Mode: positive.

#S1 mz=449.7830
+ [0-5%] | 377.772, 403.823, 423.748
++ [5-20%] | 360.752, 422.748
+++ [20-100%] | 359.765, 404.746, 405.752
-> Likely inorganic or metal-containing ion. RT 19.1 min.

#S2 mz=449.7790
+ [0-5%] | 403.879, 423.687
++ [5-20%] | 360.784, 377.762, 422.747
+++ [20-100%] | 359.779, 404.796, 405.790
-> Likely inorganic or metal-containing ion. RT 20.5 min.

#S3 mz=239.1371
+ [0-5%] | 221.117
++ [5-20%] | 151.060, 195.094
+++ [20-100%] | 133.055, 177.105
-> Tentative composition C12H19N2O3+. This scan alone may not settle the call. Some main peaks are unassigned, so the spectrum may be mixed. RT 23.6 min.

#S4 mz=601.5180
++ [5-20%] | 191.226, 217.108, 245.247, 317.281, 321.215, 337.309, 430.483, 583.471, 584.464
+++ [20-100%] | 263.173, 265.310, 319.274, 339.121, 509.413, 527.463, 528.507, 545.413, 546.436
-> Tentative composition C39H69O4+. Some main peaks are unassigned, so the spectrum may be mixed. RT 26.9 min.

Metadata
Instrument: Orbitrap Fusion
Sample metadata: run type: standard; material: penicillin G
Title: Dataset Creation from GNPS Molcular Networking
